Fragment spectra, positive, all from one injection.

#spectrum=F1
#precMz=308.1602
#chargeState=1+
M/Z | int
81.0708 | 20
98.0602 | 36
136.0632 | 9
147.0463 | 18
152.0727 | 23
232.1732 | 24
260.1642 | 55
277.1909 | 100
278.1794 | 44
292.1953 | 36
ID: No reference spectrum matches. No confident formula. Fragments with one fitting formula: 98.0602 C5H8NO+. Observed at 3.1 min.

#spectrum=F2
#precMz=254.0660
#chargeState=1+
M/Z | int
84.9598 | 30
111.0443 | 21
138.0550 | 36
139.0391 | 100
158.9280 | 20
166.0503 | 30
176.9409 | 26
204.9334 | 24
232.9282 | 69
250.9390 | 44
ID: Best ion formula, uncertain: C11H12NO6+. Observed at 3.1 min.

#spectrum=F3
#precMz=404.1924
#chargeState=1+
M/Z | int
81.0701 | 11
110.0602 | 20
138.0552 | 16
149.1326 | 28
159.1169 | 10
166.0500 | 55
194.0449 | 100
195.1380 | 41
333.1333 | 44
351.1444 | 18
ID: The ion is C18H30NO9+. A better scan would help confirm this. Observed at 3.1 min.
Peak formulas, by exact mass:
- m/z 351.1444 C18H23O7+ loss of 2 H2O + NH3
- m/z 333.1333 C18H21O6+ loss of H9NO3
- m/z 195.1380 C12H19O2+
- m/z 194.0449 C9H8NO4+
- m/z 166.0500 C8H8NO3+
- m/z 159.1169 C12H15+
- m/z 149.1326 C11H17+
- m/z 81.0701 C6H9+

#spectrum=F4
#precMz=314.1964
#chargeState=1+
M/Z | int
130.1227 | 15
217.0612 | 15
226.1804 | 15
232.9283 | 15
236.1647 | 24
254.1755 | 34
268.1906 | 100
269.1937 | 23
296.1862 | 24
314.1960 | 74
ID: Best ion formula, uncertain: C16H28NO5+. Observed at 3.1 min.
Peak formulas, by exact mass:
- m/z 314.1960 C16H28NO5+ precursor
- m/z 296.1862 C16H26NO4+ loss of H2O
- m/z 268.1906 C15H26NO3+ loss of CH2O2
- m/z 254.1755 C14H24NO3+ loss of C2H4O2
- m/z 236.1647 C14H22NO2+ loss of C2H6O3
- m/z 226.1804 C13H24NO2+ loss of C3H4O3
- m/z 130.1227 C7H16NO+

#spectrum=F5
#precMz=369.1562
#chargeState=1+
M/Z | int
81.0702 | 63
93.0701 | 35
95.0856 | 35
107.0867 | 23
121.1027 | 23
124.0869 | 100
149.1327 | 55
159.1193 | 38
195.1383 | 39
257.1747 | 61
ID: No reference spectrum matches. No confident formula. Fragments with one fitting formula: 149.1327 C11H17+, 124.0869 C6H10N3+, 95.0856 C7H11+, 93.0701 C7H9+, 81.0702 C6H9+. Observed at 3.1 min.

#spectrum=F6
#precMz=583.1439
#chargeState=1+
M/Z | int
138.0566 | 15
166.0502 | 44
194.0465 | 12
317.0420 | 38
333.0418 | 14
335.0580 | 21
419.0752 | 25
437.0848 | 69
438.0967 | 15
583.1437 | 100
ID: Likely cassiaoccidentalin A, CC1OC(c2c(O)cc3oc(-c4ccc(O)cc4)cc(=O)c3c2O)C(OC2OC(C)C(O)C(O)C2O)C(=O)C1O or a close isomer (C27H28O13, [M+Na]+). Observed at 3.1 min.
Peak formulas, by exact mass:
- m/z 583.1437 C27H28NaO13+ precursor
- m/z 438.0967 C23H18O9+•
- m/z 437.0848 C21H18NaO9+
- m/z 419.0752 C21H16NaO8+
- m/z 335.0580 C10H16NaO11+
- m/z 333.0418 C10H14NaO11+
- m/z 317.0420 C17H10NaO5+
Candidates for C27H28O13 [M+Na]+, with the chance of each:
- cassiaoccidentalin A, CC1OC(c2c(O)cc3oc(-c4ccc(O)cc4)cc(=O)c3c2O)C(OC2OC(C)C(O)C(O)C2O)C(=O)C1O, p=0.36
- CC1OC(c2c(O)cc(O)c3c(=O)cc(-c4ccc(O)cc4)oc23)C(OC2OC(C)C(O)C(O)C2O)C(=O)C1O, p=0.05
- none of these, p=0.59

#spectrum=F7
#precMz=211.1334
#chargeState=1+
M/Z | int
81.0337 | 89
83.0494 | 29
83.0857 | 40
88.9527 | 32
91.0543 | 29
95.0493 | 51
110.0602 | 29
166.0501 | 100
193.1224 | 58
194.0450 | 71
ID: The ion is C12H19O3+. Observed at 3.1 min.
Peak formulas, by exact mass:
- m/z 193.1224 C12H17O2+ loss of H2O
- m/z 95.0493 C6H7O+
- m/z 91.0543 C7H7+
- m/z 83.0857 C6H11+
- m/z 83.0494 C5H7O+
- m/z 81.0337 C5H5O+

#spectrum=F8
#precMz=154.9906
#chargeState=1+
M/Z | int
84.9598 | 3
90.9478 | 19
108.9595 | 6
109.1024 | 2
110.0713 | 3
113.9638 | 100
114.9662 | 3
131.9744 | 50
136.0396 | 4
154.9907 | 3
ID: Reads as inorganic or metal-containing ion. Observed at 3.1 min.

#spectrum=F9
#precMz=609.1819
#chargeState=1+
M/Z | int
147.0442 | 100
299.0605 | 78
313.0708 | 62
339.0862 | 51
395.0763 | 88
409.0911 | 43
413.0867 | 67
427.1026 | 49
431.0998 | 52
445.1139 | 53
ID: [M+H]+ of C28H32O15; a weak lead is Diosmin, COc1ccc(-c2cc(=O)c3c(O)cc(OC4OC(COC5OC(C)C(O)C(O)C5O)C(O)C(O)C4O)cc3o2)cc1O or something close to it. Observed at 3.1 min.
Peak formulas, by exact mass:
- m/z 445.1139 C22H21O10+
- m/z 431.0998 C21H19O10+
- m/z 427.1026 C22H19O9+
- m/z 413.0867 C21H17O9+
- m/z 339.0862 C19H15O6+
- m/z 313.0708 C17H13O6+
- m/z 299.0605 C9H15O11+
- m/z 147.0442 C9H7O2+

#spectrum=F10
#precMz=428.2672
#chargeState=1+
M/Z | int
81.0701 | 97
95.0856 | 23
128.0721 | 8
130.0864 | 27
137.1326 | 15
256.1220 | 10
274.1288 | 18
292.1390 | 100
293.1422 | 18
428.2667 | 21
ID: Best ion formula, uncertain: C22H38NO7+. Observed at 3.1 min.
Peak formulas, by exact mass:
- m/z 428.2667 C22H38NO7+ precursor
- m/z 292.1390 C12H22NO7+
- m/z 274.1288 C12H20NO6+
- m/z 137.1326 C10H17+
- m/z 130.0864 C6H12NO2+
- m/z 95.0856 C7H11+
- m/z 81.0701 C6H9+

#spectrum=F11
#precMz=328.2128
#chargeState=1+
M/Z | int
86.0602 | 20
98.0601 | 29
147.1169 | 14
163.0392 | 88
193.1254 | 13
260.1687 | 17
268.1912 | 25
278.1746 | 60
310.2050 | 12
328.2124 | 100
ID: Best ion formula, uncertain: C17H30NO5+. A better scan would help confirm this. Observed at 3.2 min.
Peak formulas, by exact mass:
- m/z 328.2124 C17H30NO5+ precursor
- m/z 278.1746 C16H24NO3+ loss of CH6O2
- m/z 268.1912 C15H26NO3+ loss of C2H4O2
- m/z 163.0392 C9H7O3+
- m/z 147.1169 C11H15+
- m/z 98.0601 C5H8NO+
- m/z 86.0602 C4H8NO+

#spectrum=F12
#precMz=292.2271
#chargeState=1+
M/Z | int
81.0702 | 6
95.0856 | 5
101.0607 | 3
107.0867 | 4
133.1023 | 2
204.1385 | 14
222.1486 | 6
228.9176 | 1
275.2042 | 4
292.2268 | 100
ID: Likely formula C18H29NO2 ([M+H]+, ion C18H30NO2+). Observed at 3.2 min.
Peak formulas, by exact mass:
- m/z 292.2268 C18H30NO2+ precursor
- m/z 222.1486 C13H20NO2+ loss of C5H10
- m/z 204.1385 C13H18NO+ loss of C5H12O
- m/z 101.0607 C5H9O2+
- m/z 95.0856 C7H11+
- m/z 81.0702 C6H9+

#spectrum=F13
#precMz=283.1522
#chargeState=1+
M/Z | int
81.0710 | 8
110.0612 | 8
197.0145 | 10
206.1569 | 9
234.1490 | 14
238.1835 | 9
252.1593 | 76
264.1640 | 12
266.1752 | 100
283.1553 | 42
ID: Best ion formula, uncertain: C13H24NaO5+. A better scan would help confirm this. Much of the strong signal is not assigned to this ion. Observed at 3.2 min.

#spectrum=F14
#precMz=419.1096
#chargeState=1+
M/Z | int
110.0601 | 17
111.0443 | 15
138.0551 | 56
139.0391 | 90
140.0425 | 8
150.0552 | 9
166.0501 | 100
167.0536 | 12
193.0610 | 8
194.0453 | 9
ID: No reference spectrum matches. Tentative formulas, best first: C19H19N2O9+ (score 0.41, explains 95%). Fragments with one fitting formula: 139.0391 C7H7O3+, 138.0551 C7H8NO2+, 111.0443 C6H7O2+, 110.0601 C6H8NO+. Observed at 3.2 min.

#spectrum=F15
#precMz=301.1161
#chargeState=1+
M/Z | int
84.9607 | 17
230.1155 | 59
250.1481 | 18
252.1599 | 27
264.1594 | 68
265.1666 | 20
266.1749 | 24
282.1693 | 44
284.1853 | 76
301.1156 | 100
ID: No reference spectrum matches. No confident formula. Observed at 3.2 min.

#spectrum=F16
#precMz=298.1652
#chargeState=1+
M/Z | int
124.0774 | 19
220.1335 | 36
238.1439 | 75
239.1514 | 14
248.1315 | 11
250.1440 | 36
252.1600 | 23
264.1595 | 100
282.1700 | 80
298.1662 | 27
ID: The ion is C15H24NO5+. Observed at 3.2 min.

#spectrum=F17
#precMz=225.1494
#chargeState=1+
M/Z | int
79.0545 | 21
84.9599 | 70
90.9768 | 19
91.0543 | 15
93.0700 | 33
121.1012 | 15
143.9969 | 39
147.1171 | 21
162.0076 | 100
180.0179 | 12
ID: Best ion formula, uncertain: C13H21O3+. Much of the strong signal is not assigned to this ion. Observed at 3.2 min.

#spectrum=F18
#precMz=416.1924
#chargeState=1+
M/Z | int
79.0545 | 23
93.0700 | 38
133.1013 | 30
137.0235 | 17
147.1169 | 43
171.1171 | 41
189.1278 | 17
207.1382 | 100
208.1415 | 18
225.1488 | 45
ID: Likely formula C19H26O9 ([M+NH4]+, ion C19H30NO9+). A better scan would help confirm this. Observed at 3.2 min.
Peak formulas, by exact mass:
- m/z 225.1488 C13H21O3+
- m/z 207.1382 C13H19O2+
- m/z 189.1278 C13H17O+
- m/z 171.1171 C13H15+
- m/z 147.1169 C11H15+
- m/z 137.0235 C7H5O3+
- m/z 133.1013 C10H13+
- m/z 93.0700 C7H9+
- m/z 79.0545 C6H7+
Candidates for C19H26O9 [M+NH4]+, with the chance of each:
- CC(C)c1ccc(COC2OC(COC(=O)CC(=O)O)C(O)C(O)C2O)cc1 (in silico), p=0.13
- none of these, p=0.87

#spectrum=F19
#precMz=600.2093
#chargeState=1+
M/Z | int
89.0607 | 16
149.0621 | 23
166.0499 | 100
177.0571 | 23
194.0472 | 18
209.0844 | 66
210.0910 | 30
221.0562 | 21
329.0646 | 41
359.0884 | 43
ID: Best ion formula, uncertain: C30H34NO12+. A better scan would help confirm this. Observed at 3.2 min.
Peak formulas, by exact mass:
- m/z 329.0646 C17H13O7+
- m/z 210.0910 C14H12NO+
- m/z 209.0844 C14H11NO+•
- m/z 177.0571 C13H7N+•
- m/z 166.0499 C8H8NO3+
- m/z 89.0607 C4H9O2+

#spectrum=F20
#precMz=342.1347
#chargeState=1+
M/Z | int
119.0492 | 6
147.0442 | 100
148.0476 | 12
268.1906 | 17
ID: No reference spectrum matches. Tentative formulas, best first: C17H22ClN3NaO+ (score 0.18, explains 71%). Observed at 3.2 min.

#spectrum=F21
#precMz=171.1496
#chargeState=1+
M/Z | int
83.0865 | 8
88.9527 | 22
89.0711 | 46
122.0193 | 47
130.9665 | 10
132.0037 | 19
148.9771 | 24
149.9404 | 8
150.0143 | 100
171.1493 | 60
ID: Best ion formula, uncertain: C9H19N2O+. This spectrum alone may not be enough to confirm it. Much of the strong signal is not assigned to this ion. Observed at 3.3 min.

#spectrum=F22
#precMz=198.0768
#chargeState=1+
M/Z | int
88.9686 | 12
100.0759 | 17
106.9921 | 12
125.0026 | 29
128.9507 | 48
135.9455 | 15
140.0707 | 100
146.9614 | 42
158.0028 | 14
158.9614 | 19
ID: Best ion formula, uncertain: C9H12NO4+. This spectrum alone may not be enough to confirm it. Much of the strong signal is not assigned to this ion. Observed at 3.3 min.

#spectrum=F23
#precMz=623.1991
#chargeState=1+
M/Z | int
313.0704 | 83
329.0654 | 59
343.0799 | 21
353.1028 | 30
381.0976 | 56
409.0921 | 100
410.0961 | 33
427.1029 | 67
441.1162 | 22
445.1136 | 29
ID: Likely formula C29H34O15 ([M+H]+, ion C29H35O15+). Observed at 3.3 min.
Peak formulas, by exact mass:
- m/z 445.1136 C22H21O10+
- m/z 427.1029 C22H19O9+
- m/z 381.0976 C21H17O7+
- m/z 353.1028 C20H17O6+
- m/z 343.0799 C18H15O7+
- m/z 329.0654 C17H13O7+
- m/z 313.0704 C17H13O6+

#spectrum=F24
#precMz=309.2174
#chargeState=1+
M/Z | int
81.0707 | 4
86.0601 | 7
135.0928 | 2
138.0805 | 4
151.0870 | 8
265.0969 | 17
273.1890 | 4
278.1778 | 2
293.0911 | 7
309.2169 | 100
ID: Best ion formula, uncertain: C17H29N2O3+. A better scan would help confirm this. Observed at 3.3 min.

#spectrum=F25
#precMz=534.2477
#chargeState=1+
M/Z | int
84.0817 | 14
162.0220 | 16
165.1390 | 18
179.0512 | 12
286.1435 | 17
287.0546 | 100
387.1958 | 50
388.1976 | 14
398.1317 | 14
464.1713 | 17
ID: Likely formula C23H39N3O9S ([M+H]+, ion C23H40N3O9S+). Class: Carboxylic acids and derivatives. A better scan would help confirm this. Observed at 3.3 min.
Peak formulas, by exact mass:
- m/z 464.1713 C18H30N3O9S+ loss of C5H10
- m/z 387.1958 C18H31N2O5S+
- m/z 179.0512 C8H9N3S+•
- m/z 165.1390 C10H17N2+
- m/z 162.0220 C5H8NO3S+
- m/z 84.0817 C5H10N+

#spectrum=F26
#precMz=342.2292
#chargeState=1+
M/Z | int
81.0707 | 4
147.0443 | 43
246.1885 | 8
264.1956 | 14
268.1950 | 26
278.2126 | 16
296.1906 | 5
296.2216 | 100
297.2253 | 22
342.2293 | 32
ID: Best ion formula, uncertain: C18H32NO5+. Observed at 3.3 min.
Peak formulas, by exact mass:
- m/z 342.2293 C18H32NO5+ precursor
- m/z 296.2216 C17H30NO3+ loss of CH2O2
- m/z 278.2126 C17H28NO2+ loss of CH2O2 + H2O
- m/z 264.1956 C16H26NO2+ loss of C2H6O3
- m/z 147.0443 C9H7O2+

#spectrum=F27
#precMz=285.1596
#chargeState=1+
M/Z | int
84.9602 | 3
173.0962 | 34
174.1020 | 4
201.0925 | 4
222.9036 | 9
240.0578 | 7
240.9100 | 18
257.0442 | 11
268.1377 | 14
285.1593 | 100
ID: Best ion formula, uncertain: C17H21N2O2+. Observed at 3.3 min.

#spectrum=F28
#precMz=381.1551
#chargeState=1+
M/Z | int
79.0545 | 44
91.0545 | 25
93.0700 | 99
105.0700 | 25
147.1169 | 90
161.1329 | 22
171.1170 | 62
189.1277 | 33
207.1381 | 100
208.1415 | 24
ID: Best ion formula, uncertain: C19H25O8+. Observed at 3.3 min.
Peak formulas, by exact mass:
- m/z 207.1381 C13H19O2+
- m/z 189.1277 C13H17O+
- m/z 171.1170 C13H15+
- m/z 161.1329 C12H17+
- m/z 147.1169 C11H15+
- m/z 105.0700 C8H9+
- m/z 93.0700 C7H9+
- m/z 91.0545 C7H7+
- m/z 79.0545 C6H7+

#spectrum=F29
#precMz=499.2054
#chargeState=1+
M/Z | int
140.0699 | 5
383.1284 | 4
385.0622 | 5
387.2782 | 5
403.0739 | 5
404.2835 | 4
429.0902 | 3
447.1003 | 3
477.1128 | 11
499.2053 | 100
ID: Best ion formula, uncertain: C20H35O14+. A better scan would help confirm this. Observed at 3.3 min.

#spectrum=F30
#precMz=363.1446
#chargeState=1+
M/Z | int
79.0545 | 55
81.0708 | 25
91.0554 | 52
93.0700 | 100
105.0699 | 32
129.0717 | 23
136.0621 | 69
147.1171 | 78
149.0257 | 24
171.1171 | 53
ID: Best ion formula, uncertain: C19H23O7+. This ion alone may not settle the call. Observed at 3.3 min.
Peak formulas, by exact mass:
- m/z 171.1171 C13H15+
- m/z 147.1171 C11H15+
- m/z 105.0699 C8H9+
- m/z 93.0700 C7H9+
- m/z 81.0708 C6H9+
- m/z 79.0545 C6H7+

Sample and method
Sample origin: Zea mays
Mass spectrometer: Q-Exactive
Preparation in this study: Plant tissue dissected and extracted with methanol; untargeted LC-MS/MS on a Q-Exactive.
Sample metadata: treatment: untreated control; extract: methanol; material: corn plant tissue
Project: Corn-Bacillus Interaction V
Tags: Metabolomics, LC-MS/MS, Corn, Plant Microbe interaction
